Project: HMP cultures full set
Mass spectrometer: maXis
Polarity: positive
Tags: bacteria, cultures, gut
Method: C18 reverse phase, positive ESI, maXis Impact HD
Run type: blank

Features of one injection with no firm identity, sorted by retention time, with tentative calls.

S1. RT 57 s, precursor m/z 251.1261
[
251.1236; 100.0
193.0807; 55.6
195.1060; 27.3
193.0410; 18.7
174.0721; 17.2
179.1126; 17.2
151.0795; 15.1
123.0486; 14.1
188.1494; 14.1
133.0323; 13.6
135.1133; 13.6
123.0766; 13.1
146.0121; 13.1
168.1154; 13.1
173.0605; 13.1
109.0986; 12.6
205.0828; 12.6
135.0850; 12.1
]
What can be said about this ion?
Best ion formula, uncertain: C12H20NaO4+. The call may need more than this one scan. Much of the strong signal is not assigned to this ion.

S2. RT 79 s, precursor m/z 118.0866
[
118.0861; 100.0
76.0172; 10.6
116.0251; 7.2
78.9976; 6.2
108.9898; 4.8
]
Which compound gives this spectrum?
Best ion formula, uncertain: C5H12NO2+.

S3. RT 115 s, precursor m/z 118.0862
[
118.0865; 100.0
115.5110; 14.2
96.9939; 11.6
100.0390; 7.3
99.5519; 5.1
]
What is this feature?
Best ion formula, uncertain: C5H12NO2+. This scan alone may not settle the call.

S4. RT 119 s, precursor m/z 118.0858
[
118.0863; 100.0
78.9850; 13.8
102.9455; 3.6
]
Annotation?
Best ion formula, uncertain: C5H12NO2+. This scan alone may not settle the call.

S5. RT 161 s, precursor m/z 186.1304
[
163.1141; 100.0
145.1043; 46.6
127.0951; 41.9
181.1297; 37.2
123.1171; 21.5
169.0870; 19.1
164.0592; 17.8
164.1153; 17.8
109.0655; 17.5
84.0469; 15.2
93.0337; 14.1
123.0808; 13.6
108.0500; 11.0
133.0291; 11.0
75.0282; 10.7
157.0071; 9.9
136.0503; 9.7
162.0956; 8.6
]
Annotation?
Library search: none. Formula: undetermined. Low-mass fragments fit 123.1171 C9H15+.

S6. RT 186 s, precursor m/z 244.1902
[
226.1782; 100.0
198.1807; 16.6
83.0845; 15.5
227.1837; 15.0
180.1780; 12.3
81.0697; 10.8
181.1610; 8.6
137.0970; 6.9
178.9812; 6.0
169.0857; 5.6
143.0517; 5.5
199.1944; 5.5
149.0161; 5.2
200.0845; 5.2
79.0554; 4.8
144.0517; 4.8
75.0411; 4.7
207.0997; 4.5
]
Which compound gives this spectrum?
Tentatively N-Undecanoylglycine, CCCCCCCCCCC(=O)NCC(=O)O or a related isomer (C13H25NO3, [M+H]+).
Peak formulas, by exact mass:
- m/z 226.1782 C13H24NO2+ loss of H2O
- m/z 83.0845 C6H11+ loss of C7H15NO3
- m/z 81.0697 C6H9+ loss of C7H17NO3
Possible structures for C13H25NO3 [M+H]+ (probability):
- N-Undecanoylglycine, CCCCCCCCCCC(=O)NCC(=O)O, p=43%
- none of these, p=57%

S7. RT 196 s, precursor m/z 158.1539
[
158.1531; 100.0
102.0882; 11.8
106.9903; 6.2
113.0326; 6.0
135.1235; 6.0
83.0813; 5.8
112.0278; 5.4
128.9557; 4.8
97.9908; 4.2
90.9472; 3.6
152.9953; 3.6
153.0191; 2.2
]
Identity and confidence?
Best ion formula, uncertain: C9H20NO+.

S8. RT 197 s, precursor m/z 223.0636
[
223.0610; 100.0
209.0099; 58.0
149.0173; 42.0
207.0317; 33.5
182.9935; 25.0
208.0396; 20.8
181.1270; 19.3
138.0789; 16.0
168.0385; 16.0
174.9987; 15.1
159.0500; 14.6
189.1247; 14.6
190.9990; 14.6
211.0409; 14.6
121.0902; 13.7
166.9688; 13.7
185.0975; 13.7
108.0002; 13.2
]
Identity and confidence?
Reads as siloxane background ion. This scan alone may not settle the call.

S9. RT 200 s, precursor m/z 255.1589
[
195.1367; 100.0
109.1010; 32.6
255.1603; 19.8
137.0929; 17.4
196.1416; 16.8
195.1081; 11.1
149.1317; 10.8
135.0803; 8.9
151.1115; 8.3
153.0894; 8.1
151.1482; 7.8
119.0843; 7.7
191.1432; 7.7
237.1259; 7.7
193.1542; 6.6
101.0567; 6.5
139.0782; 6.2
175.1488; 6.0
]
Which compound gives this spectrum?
Best ion formula, uncertain: C14H23O4+.
Peak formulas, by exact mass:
- m/z 255.1603 C14H23O4+ precursor
- m/z 195.1367 C12H19O2+ loss of C2H4O2
- m/z 191.1432 C13H19O+ loss of CH2O2 + H2O
- m/z 175.1488 C13H19+ loss of CH4O4
- m/z 153.0894 C9H13O2+ loss of C5H10O2
- m/z 151.1482 C11H19+ loss of C3H4O4
- m/z 151.1115 C10H15O+ loss of C4H8O3
- m/z 149.1317 C11H17+ loss of C3H6O4
- m/z 135.0803 C9H11O+ loss of C5H12O3
- m/z 119.0843 C9H11+ loss of C5H12O4
- m/z 109.1010 C8H13+ loss of C6H10O4

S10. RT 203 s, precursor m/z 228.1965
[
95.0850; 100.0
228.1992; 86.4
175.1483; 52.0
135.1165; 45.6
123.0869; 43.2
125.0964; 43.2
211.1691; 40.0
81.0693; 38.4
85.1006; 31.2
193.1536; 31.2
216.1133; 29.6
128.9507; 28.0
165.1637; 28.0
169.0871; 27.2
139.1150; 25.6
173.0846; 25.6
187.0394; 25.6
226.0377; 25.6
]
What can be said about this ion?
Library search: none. Ranked ion formulas (unconfirmed): C13H26NO2+, score 0.60. If right, neutral C13H25NO2, [M+H]+. If C13H26NO2+: assigned ions: 211.1691 C13H23O2+, 175.1483 C13H19+, 165.1637 C12H21+, 135.1165 C10H15+, 125.0964 C8H13O+, 95.0850 C7H11+, 85.1006 C6H13+, 81.0693 C6H9+. Losses from the precursor: NH3 to 211.1691.

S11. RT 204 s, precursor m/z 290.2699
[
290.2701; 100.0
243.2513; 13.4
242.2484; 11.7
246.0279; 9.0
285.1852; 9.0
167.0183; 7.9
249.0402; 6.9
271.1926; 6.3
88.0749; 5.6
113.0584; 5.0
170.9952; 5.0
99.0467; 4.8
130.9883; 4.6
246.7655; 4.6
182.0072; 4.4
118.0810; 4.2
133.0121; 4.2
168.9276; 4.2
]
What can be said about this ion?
Best ion formula, uncertain: C16H36NO3+. This scan alone may not settle the call.

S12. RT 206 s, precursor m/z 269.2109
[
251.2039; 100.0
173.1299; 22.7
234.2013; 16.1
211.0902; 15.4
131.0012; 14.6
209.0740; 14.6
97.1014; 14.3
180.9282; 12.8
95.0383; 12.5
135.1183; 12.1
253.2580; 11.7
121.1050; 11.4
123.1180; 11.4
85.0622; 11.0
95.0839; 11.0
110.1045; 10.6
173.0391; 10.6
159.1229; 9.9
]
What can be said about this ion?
Best ion formula, uncertain: C16H29O3+. Much of the strong signal is not assigned to this ion.

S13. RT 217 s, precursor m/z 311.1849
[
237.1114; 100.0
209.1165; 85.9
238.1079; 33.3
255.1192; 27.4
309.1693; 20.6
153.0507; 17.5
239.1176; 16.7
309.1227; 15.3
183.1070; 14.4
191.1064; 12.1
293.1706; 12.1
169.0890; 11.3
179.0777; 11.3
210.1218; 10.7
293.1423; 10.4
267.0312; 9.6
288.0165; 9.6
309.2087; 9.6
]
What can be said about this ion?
Best ion formula, uncertain: C17H27O5+.

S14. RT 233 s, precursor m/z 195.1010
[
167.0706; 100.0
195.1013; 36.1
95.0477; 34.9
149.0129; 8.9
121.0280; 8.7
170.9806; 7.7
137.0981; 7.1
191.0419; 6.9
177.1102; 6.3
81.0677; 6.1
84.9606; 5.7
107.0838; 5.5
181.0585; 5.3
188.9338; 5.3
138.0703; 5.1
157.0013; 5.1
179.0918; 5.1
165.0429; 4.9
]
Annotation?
Likely formula C11H14O3 ([M+H]+, ion C11H15O3+).
Peak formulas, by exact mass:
- m/z 195.1013 C11H15O3+ precursor
- m/z 167.0706 C9H11O3+ loss of C2H4
- m/z 121.0280 C7H5O2+ loss of C4H10O
- m/z 95.0477 C6H7O+ loss of C5H8O2

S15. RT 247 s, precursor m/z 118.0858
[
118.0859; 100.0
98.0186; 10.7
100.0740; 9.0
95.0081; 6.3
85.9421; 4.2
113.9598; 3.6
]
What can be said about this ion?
Composition C5H12NO2+; not identified further.

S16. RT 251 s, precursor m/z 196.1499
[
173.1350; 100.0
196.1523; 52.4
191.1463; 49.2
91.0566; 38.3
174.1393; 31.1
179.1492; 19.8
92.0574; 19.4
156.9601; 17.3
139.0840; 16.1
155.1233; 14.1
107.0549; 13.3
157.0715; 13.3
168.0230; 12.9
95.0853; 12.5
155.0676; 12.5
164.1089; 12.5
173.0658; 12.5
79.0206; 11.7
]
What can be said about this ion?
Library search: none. Formula: undetermined.

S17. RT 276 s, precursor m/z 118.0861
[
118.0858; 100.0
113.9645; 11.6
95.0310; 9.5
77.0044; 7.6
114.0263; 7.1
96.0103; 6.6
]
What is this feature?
Composition C5H12NO2+; not identified further.

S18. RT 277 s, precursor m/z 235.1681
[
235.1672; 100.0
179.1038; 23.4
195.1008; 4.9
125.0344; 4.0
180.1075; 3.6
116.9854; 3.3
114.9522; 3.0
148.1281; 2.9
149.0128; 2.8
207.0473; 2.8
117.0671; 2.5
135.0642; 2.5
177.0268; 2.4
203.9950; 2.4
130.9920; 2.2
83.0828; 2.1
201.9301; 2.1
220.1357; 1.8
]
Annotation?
Composition C15H23O2+; not identified further. This scan alone may not settle the call.

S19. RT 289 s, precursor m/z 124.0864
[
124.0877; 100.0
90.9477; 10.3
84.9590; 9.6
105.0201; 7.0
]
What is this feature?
Best ion formula, uncertain: C6H10N3+.

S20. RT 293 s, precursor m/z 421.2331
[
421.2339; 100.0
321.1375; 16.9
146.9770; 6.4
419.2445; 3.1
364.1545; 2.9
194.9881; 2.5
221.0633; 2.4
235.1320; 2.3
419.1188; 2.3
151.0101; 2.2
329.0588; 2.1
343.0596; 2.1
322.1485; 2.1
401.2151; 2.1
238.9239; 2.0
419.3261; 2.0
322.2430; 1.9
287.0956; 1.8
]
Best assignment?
Best ion formula, uncertain: C18H39NaO7P+.

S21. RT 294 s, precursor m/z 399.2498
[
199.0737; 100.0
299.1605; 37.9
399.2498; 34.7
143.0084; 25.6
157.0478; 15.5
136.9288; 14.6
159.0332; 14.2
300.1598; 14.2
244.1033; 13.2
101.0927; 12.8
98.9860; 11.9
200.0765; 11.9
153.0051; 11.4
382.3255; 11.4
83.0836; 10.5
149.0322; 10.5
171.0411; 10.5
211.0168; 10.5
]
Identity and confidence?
Best ion formula, uncertain: C18H40O7P+.

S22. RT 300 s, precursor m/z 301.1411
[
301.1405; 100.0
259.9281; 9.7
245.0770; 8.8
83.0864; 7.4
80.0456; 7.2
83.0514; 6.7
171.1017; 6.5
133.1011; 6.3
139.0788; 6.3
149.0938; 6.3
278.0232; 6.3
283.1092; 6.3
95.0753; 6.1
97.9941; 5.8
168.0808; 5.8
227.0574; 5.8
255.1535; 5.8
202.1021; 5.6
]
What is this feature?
Best ion formula, uncertain: C16H22NaO4+.

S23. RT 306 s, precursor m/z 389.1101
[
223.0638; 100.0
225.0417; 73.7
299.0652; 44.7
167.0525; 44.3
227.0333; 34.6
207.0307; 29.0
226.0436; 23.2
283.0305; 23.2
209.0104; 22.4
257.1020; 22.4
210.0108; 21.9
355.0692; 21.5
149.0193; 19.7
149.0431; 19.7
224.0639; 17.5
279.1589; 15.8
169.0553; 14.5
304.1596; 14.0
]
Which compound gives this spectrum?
Best ion formula, uncertain: C20H16F3N2O3+.
Peak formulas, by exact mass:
- m/z 355.0692 C19H10F3N2O2+ loss of CH6O
- m/z 225.0417 C13H7NO3+•
- m/z 167.0525 C9H7F2N+•

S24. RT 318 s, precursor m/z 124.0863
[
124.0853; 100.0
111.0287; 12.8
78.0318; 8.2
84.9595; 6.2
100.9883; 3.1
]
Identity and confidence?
Composition C6H10N3+; not identified further. This scan alone may not settle the call.

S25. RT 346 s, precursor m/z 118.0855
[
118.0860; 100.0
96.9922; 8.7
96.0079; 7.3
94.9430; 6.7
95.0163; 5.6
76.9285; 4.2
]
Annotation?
Best ion formula, uncertain: C5H12NO2+.
